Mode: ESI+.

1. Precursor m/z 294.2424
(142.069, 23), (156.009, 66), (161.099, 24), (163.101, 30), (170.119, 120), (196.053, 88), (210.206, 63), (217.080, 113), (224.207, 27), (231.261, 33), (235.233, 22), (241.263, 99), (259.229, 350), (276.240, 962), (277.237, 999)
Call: Best ion formula, uncertain: C18H32NO2+. Some main peaks are unassigned, so the spectrum may be mixed. Observed at 13.0 min.

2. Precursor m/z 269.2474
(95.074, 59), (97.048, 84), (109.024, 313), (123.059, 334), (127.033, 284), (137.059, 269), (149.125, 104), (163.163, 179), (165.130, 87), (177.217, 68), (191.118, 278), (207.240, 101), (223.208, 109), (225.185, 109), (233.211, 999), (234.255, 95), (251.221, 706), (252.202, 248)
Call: Ion formula C17H33O2+; adduct and structure open. This scan alone may not settle the call. Some main peaks are unassigned, so the spectrum may be mixed. Observed at 13.0 min.

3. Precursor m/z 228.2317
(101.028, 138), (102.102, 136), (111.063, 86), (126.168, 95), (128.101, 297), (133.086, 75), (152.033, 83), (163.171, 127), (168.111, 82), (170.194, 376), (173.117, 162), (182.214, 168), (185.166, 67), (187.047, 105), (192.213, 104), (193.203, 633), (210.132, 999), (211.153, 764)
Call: Not annotated. Observed at 12.9 min.

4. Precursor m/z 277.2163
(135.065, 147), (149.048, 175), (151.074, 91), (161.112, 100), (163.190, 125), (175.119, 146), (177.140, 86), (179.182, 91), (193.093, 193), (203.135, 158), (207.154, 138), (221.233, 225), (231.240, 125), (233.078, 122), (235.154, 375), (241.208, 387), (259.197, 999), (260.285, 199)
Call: Best ion formula, uncertain: C18H29O2+. This scan alone may not settle the call. Some main peaks are unassigned, so the spectrum may be mixed. Observed at 12.5 min.

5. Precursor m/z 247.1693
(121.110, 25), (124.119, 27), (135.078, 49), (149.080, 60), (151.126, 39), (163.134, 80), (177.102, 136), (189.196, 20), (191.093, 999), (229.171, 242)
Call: Ion formula C16H23O2+; adduct and structure open. This scan alone may not settle the call. Some main peaks are unassigned, so the spectrum may be mixed. Observed at 12.7 min.

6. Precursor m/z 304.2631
(95.085, 87) <C7H11+>, (109.101, 91) <C8H13+>, (119.086, 92) <C9H11+>, (121.101, 228) <C9H13+>, (133.101, 112) <C10H13+>, (135.117, 242) <C10H15+>, (147.117, 97) <C11H15+>, (149.133, 216) <C11H17+>, (161.133, 106) <C12H17+>, (163.148, 238) <C12H19+>, (175.148, 175) <C13H19+>, (177.164, 171) <C13H21+>, (189.164, 232) <C14H21+>, (203.179, 170) <C15H23+>, (269.227, 273) <C20H29+>, (287.237, 999) <C20H31O+>, (288.233, 120) <C19H30NO+>, (304.264, 887) <C20H34NO+ precursor>
Call: Tentatively the lipid FA 20:4 amide (C20H33NO, [M+H]+). Observed at 12.5 min.

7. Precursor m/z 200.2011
(102.096, 32), (113.909, 65), (122.150, 26), (147.047, 39), (154.177, 125), (158.993, 39), (165.121, 211), (167.102, 28), (172.207, 21), (173.115, 66), (182.138, 551), (183.175, 999) <C12H23O+>
Call: Best ion formula, uncertain: C12H26NO+. Observed at 12.4 min.

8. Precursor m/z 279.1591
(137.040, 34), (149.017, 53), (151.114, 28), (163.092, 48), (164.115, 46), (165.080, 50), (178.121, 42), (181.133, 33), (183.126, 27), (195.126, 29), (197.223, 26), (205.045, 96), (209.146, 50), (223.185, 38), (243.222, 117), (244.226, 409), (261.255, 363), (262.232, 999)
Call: Ion formula C16H23O4+; adduct and structure open. This scan alone may not settle the call. Some main peaks are unassigned, so the spectrum may be mixed. Observed at 12.2 min.

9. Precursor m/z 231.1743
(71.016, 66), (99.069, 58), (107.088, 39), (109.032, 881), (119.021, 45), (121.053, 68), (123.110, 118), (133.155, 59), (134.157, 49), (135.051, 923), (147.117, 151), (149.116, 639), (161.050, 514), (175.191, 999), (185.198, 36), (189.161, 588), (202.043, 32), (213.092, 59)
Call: Ion formula C16H23O+; adduct and structure open. This scan alone may not settle the call. Some main peaks are unassigned, so the spectrum may be mixed. Observed at 13.1 min.

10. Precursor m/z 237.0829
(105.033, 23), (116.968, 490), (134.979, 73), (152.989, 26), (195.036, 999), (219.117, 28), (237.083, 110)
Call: Probably not a sample metabolite as such: calcium adduct ion, CaC8H21O3S+. Observed at 12.3 min.

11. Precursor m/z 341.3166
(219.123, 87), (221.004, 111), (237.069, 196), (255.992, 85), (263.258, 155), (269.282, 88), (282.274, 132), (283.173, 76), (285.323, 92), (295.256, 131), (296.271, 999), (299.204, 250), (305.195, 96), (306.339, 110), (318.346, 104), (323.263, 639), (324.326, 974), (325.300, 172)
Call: Best ion formula, uncertain: C20H41N2O2+. This scan alone may not settle the call. Observed at 13.0 min.

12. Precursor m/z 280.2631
(95.085, 167) <C7H11+>, (97.101, 82) <C7H13+>, (109.101, 168) <C8H13+>, (114.091, 89) <C6H12NO+>, (121.101, 82) <C9H13+>, (123.117, 118) <C9H15+>, (133.101, 84) <C10H13+>, (135.117, 83) <C10H15+>, (147.117, 89) <C11H15+>, (149.133, 102) <C11H17+>, (161.132, 93), (163.148, 81) <C12H19+>, (165.164, 95) <C12H21+>, (175.148, 87), (179.179, 91) <C13H23+>, (245.227, 659) <C18H29+>, (263.237, 847) <C18H31O+>, (280.264, 999) <C18H34NO+ precursor>
Call: C18H34NO+; most likely C18H33NO as [M+H]+. No structure assigned. Class: Fatty Acyls. Observed at 13.2 min.

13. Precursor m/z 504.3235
(128.954, 80), (206.977, 31), (319.109, 72) <C17H20O4P+>, (375.172, 999) <C21H28O4P+>, (431.234, 648) <C25H36O4P+>, (487.296, 178) <C29H44O4P+>
Call: Best ion formula, uncertain: C29H47NO4P+. Observed at 12.2 min.
Chance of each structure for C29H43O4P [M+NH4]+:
CC(C)(C)c1cc2c(c(C(C)(C)C)c1)OP(=O)(O)Oc1c(cc(C(C)(C)C)cc1C(C)(C)C)C2, p=47%
other, p=53%

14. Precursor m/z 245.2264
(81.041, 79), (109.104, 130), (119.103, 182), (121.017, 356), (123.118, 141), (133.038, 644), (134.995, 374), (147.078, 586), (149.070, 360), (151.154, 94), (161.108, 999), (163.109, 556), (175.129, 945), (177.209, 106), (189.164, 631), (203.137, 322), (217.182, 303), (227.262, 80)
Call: Ion formula C18H29+; adduct and structure open. This scan alone may not settle the call. Some main peaks are unassigned, so the spectrum may be mixed. Observed at 12.6 min.

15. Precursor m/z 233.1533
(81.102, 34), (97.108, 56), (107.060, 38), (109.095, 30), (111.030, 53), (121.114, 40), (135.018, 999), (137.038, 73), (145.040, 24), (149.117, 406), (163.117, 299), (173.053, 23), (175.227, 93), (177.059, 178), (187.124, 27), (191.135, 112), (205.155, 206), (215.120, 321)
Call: Ion formula C15H21O2+; adduct and structure open. This scan alone may not settle the call. Some main peaks are unassigned, so the spectrum may be mixed. Observed at 12.6 min.

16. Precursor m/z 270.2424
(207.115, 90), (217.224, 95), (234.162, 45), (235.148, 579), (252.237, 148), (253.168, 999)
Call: Ion formula C16H32NO2+; adduct and structure open. This scan alone may not settle the call. Some main peaks are unassigned, so the spectrum may be mixed. Observed at 12.9 min.

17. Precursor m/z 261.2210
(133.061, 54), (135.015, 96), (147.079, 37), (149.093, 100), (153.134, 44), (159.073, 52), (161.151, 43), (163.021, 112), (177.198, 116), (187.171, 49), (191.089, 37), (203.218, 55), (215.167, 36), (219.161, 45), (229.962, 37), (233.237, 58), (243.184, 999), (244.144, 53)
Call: Ion formula C18H29O+; adduct and structure open. This scan alone may not settle the call. Some main peaks are unassigned, so the spectrum may be mixed. Observed at 13.1 min.

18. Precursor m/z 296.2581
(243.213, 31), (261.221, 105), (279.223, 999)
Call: Best ion formula, uncertain: C18H34NO2+. Some main peaks are unassigned, so the spectrum may be mixed. Observed at 12.8 min.

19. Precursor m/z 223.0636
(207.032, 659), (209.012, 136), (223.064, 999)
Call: Reads as siloxane background ion. Observed at 12.1 min.

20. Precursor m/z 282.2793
(95.085, 75) <C7H11+>, (97.101, 117) <C7H13+>, (100.076, 50) <C5H10NO+>, (109.101, 69) <C8H13+>, (111.117, 88) <C8H15+>, (114.091, 103) <C6H12NO+>, (121.101, 68) <C9H13+>, (123.117, 47) <C9H15+>, (125.096, 49) <C8H13O+>, (128.107, 82) <C7H14NO+>, (135.117, 103) <C10H15+>, (142.123, 71) <C8H16NO+>, (149.132, 90) <C11H17+>, (156.138, 51) <C9H18NO+>, (163.148, 67), (247.243, 276), (265.254, 227), (282.279, 999) <C18H36NO+ precursor>
Call: Ion formula C18H36NO+; adduct and structure open. Class: Fatty Acyls. Observed at 12.8 min.

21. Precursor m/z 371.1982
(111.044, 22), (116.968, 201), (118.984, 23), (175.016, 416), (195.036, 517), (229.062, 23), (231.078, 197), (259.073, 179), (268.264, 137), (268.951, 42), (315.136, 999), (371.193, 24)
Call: Precursor loses C4H8 to 315.136. Tentative formulas, best first: C19H32O5P+ (63% of fragment height). Observed at 12.7 min.

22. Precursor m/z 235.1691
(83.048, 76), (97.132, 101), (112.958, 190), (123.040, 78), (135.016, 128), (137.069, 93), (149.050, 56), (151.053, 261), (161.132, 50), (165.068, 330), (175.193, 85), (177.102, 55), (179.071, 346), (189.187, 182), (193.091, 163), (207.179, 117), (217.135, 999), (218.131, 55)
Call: Best ion formula, uncertain: C15H23O2+. Some main peaks are unassigned, so the spectrum may be mixed. Observed at 13.1 min.

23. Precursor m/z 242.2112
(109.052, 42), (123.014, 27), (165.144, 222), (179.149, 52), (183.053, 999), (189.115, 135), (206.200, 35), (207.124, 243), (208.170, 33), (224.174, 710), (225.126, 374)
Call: Best ion formula, uncertain: C14H28NO2+. This scan alone may not settle the call. Some main peaks are unassigned, so the spectrum may be mixed. Observed at 12.0 min.

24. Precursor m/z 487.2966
(319.109, 192) <C17H20O4P+>, (375.172, 999) <C21H28O4P+>, (431.234, 148) <C25H36O4P+>
Call: Tentatively CC(C)(C)c1cc2c(c(C(C)(C)C)c1)OP(=O)(O)Oc1c(cc(C(C)(C)C)cc1C(C)(C)C)C2 (C29H43O4P, [M+H]+). Class: Organic phosphoric acids and derivatives. Observed at 12.2 min.
Chance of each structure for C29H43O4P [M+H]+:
CC(C)(C)c1cc2c(c(C(C)(C)C)c1)OP(=O)(O)Oc1c(cc(C(C)(C)C)cc1C(C)(C)C)C2, p=53%
CC(C)(C)c1ccc2c(C(C)(C)C)c1Cc1c(C(C)(C)C)ccc(c1C(C)(C)C)OP(=O)(O)O2, p=4%
COP1(=O)Oc2c(cc(C(C)(C)C)cc2C(C)(C)C)-c2cc(C(C)(C)C)cc(C(C)(C)C)c2O1, p=4%
CC(C)(C)c1cc2c(c(C(C)(C)C)c1)Cc1c(cc(C(C)(C)C)cc1C(C)(C)C)OP(=O)(O)O2, p=4%
other, p=35%

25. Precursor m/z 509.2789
(128.954, 21), (213.106, 5), (274.845, 6), (278.190, 5), (354.183, 5), (423.128, 6), (445.390, 5), (453.217, 100) <C25H35NaO4P+>, (454.220, 22), (509.279, 999) <C29H43NaO4P+ precursor>
Call: C29H43NaO4P+; most likely C29H43O4P as [M+Na]+. No structure assigned. Another ion of the same compound would help confirm this. Observed at 12.1 min.

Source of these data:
Source: Homo sapiens
Mass spectrometer: LTQ Orbitrap Velos
Sample metadata: material: Calu-3 2B4 cells; time: 7 hours; treatment: icMERS-CoV infection; method: lipidomics, positive mode
Study: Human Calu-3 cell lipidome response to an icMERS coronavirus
